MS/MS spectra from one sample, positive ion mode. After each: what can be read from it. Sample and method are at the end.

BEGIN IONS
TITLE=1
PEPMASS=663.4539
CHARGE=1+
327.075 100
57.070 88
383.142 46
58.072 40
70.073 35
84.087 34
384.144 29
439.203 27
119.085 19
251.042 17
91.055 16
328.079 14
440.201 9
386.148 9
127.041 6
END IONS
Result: Composition C42H64O4P+; not identified further. This scan alone may not settle the call. Retention time: 12.1 min.

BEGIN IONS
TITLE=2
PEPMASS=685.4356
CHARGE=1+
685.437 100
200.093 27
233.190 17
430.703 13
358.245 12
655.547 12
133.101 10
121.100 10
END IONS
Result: Ion C42H63NaO4P+, likely [M+Na]+ of C42H63O4P; structure open. This ion alone may not settle the call. Estimated probability 0.76. Retention time: 12.0 min.

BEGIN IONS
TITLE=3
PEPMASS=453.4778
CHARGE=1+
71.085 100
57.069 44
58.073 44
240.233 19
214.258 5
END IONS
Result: Assigned ions: 240.233 C15H30NO+, 71.085 C5H11+. Tentative composition C29H61N2O+. Estimated probability 0.82. Retention time: 12.1 min.

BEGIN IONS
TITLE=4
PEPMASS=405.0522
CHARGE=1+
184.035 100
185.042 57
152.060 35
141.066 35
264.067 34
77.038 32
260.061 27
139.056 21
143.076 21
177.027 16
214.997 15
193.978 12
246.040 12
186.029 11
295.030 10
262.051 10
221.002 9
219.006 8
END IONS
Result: Tentative composition C24H18ClS2+. This scan alone may not settle the call. Retention time: 12.2 min.

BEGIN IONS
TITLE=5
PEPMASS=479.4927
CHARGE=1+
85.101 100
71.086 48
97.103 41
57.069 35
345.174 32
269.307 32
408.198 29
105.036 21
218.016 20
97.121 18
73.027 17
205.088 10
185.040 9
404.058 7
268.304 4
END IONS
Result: Ion C31H63N2O+, likely [M+H]+ of C31H62N2O; structure open. This scan alone may not settle the call. Estimated probability 0.82. Retention time: 12.1 min.
Chance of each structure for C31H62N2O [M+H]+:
- CCCCCCCCC=CCCCCCCCCNC(=O)NCCCCCCCCCCCC (in silico): 0.17
- none of these: 0.83

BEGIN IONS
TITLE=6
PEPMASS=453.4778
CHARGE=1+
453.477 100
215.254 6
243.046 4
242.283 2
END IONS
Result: Tentative composition C29H61N2O+. This scan alone may not settle the call. Retention time: 12.1 min.

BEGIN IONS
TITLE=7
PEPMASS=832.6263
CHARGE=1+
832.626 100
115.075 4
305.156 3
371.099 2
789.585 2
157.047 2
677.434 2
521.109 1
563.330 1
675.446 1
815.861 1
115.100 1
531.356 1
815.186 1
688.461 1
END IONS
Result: Probably HexCer 41:3;O3, C47H87NO9, as [M+Na]+. This scan alone may not settle the call. Estimated probability 0.85. Retention time: 12.2 min.

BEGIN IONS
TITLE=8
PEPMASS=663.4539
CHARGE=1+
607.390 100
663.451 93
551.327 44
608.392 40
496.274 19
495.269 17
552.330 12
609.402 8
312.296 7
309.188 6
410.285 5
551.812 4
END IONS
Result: Neutral losses: C4H8 to 607.390. Composition C42H64O4P+; not identified further. This scan alone may not settle the call. Estimated probability 0.97. Retention time: 12.1 min.

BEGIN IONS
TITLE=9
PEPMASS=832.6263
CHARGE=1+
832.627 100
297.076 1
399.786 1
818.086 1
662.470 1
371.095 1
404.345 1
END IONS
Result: Tentative composition C47H87NNaO9+. This scan alone may not settle the call. Retention time: 12.1 min.

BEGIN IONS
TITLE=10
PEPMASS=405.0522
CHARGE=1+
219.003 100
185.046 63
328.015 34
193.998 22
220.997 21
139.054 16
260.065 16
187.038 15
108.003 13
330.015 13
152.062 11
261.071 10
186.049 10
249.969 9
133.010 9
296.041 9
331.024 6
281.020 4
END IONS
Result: Fragment formulas: 219.003 C12H8ClS+, 139.054 C11H7+. Ion C24H18ClS2+, likely [M]+ of C24H18ClS2; structure open. Estimated probability 0.73. Retention time: 12.2 min.
Chance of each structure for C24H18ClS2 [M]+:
- (4-chlorophenyl)-phenyl-(4-phenylsulfanylphenyl)sulfanium, Clc1ccc([S+](c2ccccc2)c2ccc(Sc3ccccc3)cc2)cc1: 0.07
- Clc1cc([S+](c2ccccc2)c2ccccc2)ccc1Sc1ccccc1 (in silico): 0.03
- none of these: 0.90

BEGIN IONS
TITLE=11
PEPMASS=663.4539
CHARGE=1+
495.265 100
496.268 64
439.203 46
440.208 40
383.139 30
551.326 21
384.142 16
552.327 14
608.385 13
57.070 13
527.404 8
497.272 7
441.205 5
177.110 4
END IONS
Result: Fragments with one fitting formula: 57.070 C4H9+. No formula scored well. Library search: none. Retention time: 12.1 min.

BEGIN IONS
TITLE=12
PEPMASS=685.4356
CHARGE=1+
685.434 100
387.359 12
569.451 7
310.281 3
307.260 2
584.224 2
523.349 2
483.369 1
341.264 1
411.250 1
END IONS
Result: Composition C42H63NaO4P+; not identified further. This ion alone may not settle the call. Retention time: 12.0 min.

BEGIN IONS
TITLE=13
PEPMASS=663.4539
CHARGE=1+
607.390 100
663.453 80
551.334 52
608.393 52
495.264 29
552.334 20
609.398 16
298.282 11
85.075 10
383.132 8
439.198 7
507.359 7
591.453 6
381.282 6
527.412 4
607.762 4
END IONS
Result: Neutral losses: C4H8 to 607.390. Ion C42H64O4P+, likely [M+H]+ of C42H63O4P; structure open. This scan alone may not settle the call. Estimated probability 0.91. Retention time: 12.1 min.
Chance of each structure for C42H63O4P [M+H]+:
- Tris(2,4-di-tert-butylphenyl)phosphate, CC(C)(C)c1ccc(OP(=O)(Oc2ccc(C(C)(C)C)cc2C(C)(C)C)Oc2ccc(C(C)(C)C)cc2C(C)(C)C)c(C(C)(C)C)c1: 0.39
- tris(2,6-ditert-butylphenyl) phosphate, CC(C)(C)c1cccc(C(C)(C)C)c1OP(=O)(Oc1c(C(C)(C)C)cccc1C(C)(C)C)Oc1c(C(C)(C)C)cccc1C(C)(C)C: 0.05
- tris(2,5-ditert-butylphenyl) phosphate, CC(C)(C)c1ccc(C(C)(C)C)c(OP(=O)(Oc2cc(C(C)(C)C)ccc2C(C)(C)C)Oc2cc(C(C)(C)C)ccc2C(C)(C)C)c1: 0.05
- none of these: 0.51

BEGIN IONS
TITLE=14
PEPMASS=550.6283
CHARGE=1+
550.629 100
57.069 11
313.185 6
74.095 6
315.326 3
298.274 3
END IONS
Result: Tentative composition C38H80N+. Retention time: 12.2 min.

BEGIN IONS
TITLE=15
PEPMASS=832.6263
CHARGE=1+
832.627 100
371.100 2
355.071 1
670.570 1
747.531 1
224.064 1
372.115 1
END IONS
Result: Neutral losses: C6H10O5 to 670.570. Tentative composition C47H87NNaO9+. This scan alone may not settle the call. Retention time: 12.1 min.

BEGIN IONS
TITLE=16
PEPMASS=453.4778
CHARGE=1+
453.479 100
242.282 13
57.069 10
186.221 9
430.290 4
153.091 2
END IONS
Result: Tentative composition C29H61N2O+. This scan alone may not settle the call. Retention time: 12.2 min.

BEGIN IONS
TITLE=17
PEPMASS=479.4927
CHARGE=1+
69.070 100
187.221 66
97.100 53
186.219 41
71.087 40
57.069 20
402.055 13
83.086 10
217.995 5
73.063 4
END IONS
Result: Tentative composition C31H63N2O+. This scan alone may not settle the call. Retention time: 12.1 min.

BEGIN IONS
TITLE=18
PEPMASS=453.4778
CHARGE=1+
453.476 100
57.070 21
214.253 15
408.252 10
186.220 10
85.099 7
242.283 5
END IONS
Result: Peaks explained: 214.253 C14H32N+, 57.070 C4H9+. [M+H]+ of C29H60N2O; probably 1-dodecyl-3-hexadecylurea, CCCCCCCCCCCCCCCCNC(=O)NCCCCCCCCCCCC or a near isomer. Estimated probability 0.70. Retention time: 12.1 min.
Chance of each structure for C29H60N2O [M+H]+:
- 1-dodecyl-3-hexadecylurea, CCCCCCCCCCCCCCCCNC(=O)NCCCCCCCCCCCC: 0.70
- none of these: 0.30

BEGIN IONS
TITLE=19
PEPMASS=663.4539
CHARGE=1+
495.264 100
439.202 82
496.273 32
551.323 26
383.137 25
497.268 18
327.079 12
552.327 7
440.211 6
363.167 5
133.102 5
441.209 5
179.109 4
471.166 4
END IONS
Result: Fragments: 495.264 C30H40O4P+, 439.202 C26H32O4P+, 133.102 C10H13+. Likely Tris(2,4-di-tert-butylphenyl)phosphate, CC(C)(C)c1ccc(OP(=O)(Oc2ccc(C(C)(C)C)cc2C(C)(C)C)Oc2ccc(C(C)(C)C)cc2C(C)(C)C)c(C(C)(C)C)c1 (C42H63O4P, [M+H]+). Estimated probability 0.82. Retention time: 12.1 min.
Chance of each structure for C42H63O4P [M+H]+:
- Tris(2,4-di-tert-butylphenyl)phosphate, CC(C)(C)c1ccc(OP(=O)(Oc2ccc(C(C)(C)C)cc2C(C)(C)C)Oc2ccc(C(C)(C)C)cc2C(C)(C)C)c(C(C)(C)C)c1: 0.82
- none of these: 0.18

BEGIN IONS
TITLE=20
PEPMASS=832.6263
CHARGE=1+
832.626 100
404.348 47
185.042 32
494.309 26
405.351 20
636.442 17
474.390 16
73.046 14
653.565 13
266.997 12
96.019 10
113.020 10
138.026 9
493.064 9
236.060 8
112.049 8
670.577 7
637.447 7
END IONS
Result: Probably HexCer 41:3;O3, C47H87NO9, as [M+Na]+. This scan alone may not settle the call. Estimated probability 0.83. Retention time: 12.1 min.

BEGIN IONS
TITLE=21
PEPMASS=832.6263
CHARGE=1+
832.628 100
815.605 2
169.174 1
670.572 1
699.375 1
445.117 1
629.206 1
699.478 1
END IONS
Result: Neutral losses: C6H10O5 to 670.572. Tentative composition C47H87NNaO9+. This scan alone may not settle the call. Retention time: 12.1 min.

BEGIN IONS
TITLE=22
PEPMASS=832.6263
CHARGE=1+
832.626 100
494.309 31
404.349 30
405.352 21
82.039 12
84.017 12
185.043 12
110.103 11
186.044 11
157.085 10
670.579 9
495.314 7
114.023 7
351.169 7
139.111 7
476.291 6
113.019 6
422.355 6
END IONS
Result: Probably HexCer 41:3;O3, C47H87NO9, as [M+Na]+. This scan alone may not settle the call. Estimated probability 0.85. Retention time: 12.2 min.

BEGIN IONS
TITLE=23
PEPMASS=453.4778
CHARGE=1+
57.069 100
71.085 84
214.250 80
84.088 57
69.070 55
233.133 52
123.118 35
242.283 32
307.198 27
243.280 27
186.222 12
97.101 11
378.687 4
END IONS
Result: Assigned ions: 71.085 C5H11+, 57.069 C4H9+. Tentative composition C29H61N2O+. Estimated probability 0.83. Retention time: 12.1 min.

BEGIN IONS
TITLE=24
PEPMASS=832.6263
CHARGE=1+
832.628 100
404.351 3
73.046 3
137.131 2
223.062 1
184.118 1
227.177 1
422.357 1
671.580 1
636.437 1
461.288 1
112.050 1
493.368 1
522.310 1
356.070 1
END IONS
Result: Probably HexCer 41:3;O3, C47H87NO9, as [M+Na]+. This scan alone may not settle the call. Estimated probability 0.84. Retention time: 12.1 min.

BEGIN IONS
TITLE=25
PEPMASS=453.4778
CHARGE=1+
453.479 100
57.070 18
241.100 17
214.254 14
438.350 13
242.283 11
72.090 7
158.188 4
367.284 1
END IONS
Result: Fragments: 242.283 C16H36N+, 214.254 C14H32N+, 57.070 C4H9+. Tentative composition C29H61N2O+. Estimated probability 0.77. Retention time: 12.1 min.
Chance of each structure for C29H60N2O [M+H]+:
- 1,3-di(tetradecyl)urea, CCCCCCCCCCCCCCNC(=O)NCCCCCCCCCCCCCC: 0.10
- 3-dodecyl-1,1-dioctylurea, CCCCCCCCCCCCNC(=O)N(CCCCCCCC)CCCCCCCC: 0.06
- 1,1,3,3-tetraheptylurea, CCCCCCCN(CCCCCCC)C(=O)N(CCCCCCC)CCCCCCC: 0.06
- octacosylurea, CCCCCCCCCCCCCCCCCCCCCCCCCCCCNC(N)=O: 0.03
- none of these: 0.75

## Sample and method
Organism: Tunicata
Acquired on: 6545 Q-TOF LC/MS
Preparation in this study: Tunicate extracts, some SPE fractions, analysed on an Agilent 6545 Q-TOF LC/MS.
Method: Agilent 6545 Q-TOF LC/MS
Material: tunicate
Project: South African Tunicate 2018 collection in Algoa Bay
